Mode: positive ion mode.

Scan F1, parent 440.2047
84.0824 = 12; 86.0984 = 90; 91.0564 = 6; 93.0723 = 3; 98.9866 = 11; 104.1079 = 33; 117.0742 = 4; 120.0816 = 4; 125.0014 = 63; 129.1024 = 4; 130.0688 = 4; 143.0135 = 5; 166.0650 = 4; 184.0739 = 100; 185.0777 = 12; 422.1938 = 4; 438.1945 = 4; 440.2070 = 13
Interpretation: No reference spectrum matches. No confident formula. By mass alone: 104.1079 C5H14NO+, 84.0824 C5H10N+. RT 138 s.

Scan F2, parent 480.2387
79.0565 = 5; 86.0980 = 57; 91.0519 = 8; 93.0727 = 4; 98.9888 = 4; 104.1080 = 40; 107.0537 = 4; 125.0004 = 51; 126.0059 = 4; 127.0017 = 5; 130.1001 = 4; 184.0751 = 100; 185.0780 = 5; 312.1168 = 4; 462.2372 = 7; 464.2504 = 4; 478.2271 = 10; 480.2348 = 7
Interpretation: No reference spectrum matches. No confident formula. By mass alone: 104.1080 C5H14NO+, 86.0980 C5H12N+. RT 146 s.

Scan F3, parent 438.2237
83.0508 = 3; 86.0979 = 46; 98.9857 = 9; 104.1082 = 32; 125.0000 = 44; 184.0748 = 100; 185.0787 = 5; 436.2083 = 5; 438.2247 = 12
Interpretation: C19H37NO8P+; most likely C19H36NO8P as [M+H]+. No structure assigned. Confidence 0.79. RT 148 s.
Fragment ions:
  86.0979 C5H12N+
  98.9857 H4O4P+
  104.1082 C5H14NO+
  125.0000 C2H6O4P+
  438.2247 C19H37NO8P+ (precursor)

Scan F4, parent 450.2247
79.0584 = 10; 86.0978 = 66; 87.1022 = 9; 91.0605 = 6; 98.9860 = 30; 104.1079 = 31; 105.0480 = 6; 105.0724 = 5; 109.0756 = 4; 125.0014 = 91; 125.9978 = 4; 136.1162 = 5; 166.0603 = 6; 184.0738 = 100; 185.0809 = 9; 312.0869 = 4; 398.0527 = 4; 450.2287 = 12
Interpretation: Tentative composition C20H37NO8P+. Likely class: Glycerophospholipids. Confidence 0.81. RT 151 s.
Structure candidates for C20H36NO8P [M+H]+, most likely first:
  CCCC=CC(=O)OCC(COP(=O)([O-])OCC[N+](C)(C)C)OC(=O)C=CCCC (in silico): 0.12
  other: 0.88
Fragment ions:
  86.0978 C5H12N+
  104.1079 C5H14NO+
  125.0014 C2H6O4P+
  184.0738 C5H15NO4P+
  185.0809 C9H13O4+
  450.2287 C20H37NO8P+ (precursor)

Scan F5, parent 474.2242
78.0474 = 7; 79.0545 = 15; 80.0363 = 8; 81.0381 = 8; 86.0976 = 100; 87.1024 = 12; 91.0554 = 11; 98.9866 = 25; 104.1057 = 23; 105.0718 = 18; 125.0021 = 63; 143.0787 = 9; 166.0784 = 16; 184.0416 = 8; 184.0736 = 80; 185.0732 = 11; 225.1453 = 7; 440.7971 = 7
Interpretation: C20H38NNaO8P+; most likely C20H38NO8P as [M+Na]+. No structure assigned. Another ion of the same compound would help confirm this. Confidence 0.79. RT 154 s.
Fragment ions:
  79.0545 C6H7+
  86.0976 C5H12N+
  91.0554 C7H7+
  104.1057 C5H14NO+
  225.1453 C11H22NaO3+

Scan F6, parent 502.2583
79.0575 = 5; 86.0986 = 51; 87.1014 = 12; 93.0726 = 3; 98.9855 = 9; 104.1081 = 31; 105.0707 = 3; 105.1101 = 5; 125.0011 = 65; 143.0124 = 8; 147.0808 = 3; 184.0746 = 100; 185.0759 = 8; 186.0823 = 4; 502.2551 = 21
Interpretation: Tentative composition C24H41NO8P+. Likely class: Glycerophospholipids. Confidence 0.79. RT 160 s.
Fragment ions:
  98.9855 H4O4P+
  104.1081 C5H14NO+
  125.0011 C2H6O4P+
  502.2551 C24H41NO8P+ (precursor)

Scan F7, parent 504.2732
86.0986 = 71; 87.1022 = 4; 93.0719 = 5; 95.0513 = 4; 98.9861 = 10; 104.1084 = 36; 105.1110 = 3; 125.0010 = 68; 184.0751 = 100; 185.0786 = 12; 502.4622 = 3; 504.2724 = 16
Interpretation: Tentative composition C24H43NO8P+. Likely class: Glycerophospholipids. Confidence 0.83. RT 162 s.
Fragment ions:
  104.1084 C5H14NO+
  125.0010 C2H6O4P+
  504.2724 C24H43NO8P+ (precursor)

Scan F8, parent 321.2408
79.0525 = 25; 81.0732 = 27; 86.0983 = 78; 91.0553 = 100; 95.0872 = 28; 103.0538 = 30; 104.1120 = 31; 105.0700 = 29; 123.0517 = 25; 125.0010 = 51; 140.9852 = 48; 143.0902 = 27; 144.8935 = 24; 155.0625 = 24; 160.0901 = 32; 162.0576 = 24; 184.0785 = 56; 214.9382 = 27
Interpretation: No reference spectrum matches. No confident formula. By mass alone: 95.0872 C7H11+. RT 181 s.

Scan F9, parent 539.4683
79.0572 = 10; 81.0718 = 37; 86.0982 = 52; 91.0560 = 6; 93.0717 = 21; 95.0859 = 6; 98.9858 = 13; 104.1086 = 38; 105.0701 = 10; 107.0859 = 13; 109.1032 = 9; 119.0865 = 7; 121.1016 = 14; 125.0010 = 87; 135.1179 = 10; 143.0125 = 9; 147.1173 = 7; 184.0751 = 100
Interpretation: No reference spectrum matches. No confident formula. By mass alone: 147.1173 C11H15+, 135.1179 C10H15+, 121.1016 C9H13+, 119.0865 C9H11+, 107.0859 C8H11+, 105.0701 C8H9+, 104.1086 C5H14NO+, 95.0859 C7H11+. RT 184 s.

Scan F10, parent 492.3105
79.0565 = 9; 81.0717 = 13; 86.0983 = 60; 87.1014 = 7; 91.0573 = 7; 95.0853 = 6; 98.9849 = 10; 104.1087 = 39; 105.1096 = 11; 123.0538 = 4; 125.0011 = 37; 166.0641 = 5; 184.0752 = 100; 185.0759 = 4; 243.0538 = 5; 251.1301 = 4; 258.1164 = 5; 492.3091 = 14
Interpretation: C24H47NO7P+; most likely C24H46NO7P as [M+H]+. No structure assigned. Likely class: Glycerophospholipids. Confidence 0.83. RT 189 s.
Fragment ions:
  95.0853 C7H11+
  98.9849 H4O4P+
  104.1087 C5H14NO+
  125.0011 C2H6O4P+
  492.3091 C24H47NO7P+ (precursor)

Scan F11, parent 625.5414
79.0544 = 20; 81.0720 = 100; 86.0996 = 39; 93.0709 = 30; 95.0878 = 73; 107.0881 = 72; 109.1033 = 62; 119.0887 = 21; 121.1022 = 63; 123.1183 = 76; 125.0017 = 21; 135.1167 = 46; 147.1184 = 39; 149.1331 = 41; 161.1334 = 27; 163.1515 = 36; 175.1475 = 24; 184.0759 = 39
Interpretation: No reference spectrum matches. No confident formula. By mass alone: 161.1334 C12H17+, 149.1331 C11H17+, 123.1183 C9H15+, 121.1022 C9H13+, 93.0709 C7H9+. RT 205 s.

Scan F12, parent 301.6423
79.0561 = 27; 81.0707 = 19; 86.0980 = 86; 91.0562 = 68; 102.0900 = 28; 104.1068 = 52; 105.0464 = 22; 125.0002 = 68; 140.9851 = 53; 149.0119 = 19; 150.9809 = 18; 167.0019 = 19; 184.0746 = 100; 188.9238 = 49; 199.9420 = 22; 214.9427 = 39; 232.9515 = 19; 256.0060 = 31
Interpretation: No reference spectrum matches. No confident formula. By mass alone: 86.0980 C5H12N+, 81.0707 C6H9+. RT 208 s.

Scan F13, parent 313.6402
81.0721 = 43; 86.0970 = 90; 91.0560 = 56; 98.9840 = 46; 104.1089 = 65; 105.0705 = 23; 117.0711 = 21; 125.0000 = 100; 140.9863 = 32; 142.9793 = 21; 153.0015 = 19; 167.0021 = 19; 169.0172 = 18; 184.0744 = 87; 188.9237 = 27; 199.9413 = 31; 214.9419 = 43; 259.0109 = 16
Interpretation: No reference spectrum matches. No confident formula. By mass alone: 105.0705 C8H9+, 86.0970 C5H12N+. RT 208 s.

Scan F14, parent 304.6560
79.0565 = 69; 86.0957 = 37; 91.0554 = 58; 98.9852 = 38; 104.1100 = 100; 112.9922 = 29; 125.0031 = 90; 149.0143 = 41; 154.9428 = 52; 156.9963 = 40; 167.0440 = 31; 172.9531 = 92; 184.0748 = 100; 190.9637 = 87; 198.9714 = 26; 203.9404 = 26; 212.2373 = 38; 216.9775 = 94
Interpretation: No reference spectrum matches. No confident formula. By mass alone: 86.0957 C5H12N+. RT 210 s.

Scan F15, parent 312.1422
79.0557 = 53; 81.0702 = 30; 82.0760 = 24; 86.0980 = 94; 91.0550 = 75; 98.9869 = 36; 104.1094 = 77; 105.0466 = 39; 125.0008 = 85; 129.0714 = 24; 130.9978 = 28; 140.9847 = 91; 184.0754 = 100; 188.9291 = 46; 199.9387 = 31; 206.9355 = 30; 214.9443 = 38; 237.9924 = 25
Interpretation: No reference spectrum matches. No confident formula. By mass alone: 91.0550 C7H7+, 86.0980 C5H12N+, 81.0702 C6H9+, 79.0557 C6H7+. RT 211 s.

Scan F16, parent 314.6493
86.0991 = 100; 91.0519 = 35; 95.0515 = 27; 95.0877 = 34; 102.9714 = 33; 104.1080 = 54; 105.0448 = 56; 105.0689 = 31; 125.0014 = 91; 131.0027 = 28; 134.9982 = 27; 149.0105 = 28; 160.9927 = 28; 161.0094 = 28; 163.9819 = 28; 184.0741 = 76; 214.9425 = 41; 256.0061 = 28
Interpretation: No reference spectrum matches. No confident formula. By mass alone: 104.1080 C5H14NO+. RT 214 s.

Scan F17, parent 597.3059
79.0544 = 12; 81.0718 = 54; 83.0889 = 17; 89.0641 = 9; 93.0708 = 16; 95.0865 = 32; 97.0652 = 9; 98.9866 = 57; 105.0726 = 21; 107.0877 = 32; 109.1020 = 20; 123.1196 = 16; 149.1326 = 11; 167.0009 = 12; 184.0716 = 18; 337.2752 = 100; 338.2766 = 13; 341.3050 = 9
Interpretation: Tentatively the lipid LPI 18:2 (C27H49O12P, [M+H]+). RT 228 s.

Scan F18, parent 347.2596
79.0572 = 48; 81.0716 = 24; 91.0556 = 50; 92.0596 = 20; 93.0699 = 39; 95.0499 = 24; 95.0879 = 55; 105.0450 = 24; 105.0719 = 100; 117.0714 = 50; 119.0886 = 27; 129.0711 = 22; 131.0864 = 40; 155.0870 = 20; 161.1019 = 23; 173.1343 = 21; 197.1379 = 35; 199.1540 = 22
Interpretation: The ion is C22H35O3+. Much of the strong signal is not assigned to this ion. RT 229 s.

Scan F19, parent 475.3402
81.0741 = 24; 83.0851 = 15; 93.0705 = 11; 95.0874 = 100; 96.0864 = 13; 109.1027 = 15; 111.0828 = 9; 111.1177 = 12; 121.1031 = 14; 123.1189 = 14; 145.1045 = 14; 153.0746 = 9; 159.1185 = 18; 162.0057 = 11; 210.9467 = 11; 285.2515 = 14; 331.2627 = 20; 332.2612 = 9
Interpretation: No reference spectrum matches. No confident formula. By mass alone: 111.1177 C8H15+, 109.1027 C8H13+, 93.0705 C7H9+, 83.0851 C6H11+. RT 255 s.

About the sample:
Organisms in the study include: Mus musculus, Trypanosoma cruzi
Acquired on: maXis
Dataset: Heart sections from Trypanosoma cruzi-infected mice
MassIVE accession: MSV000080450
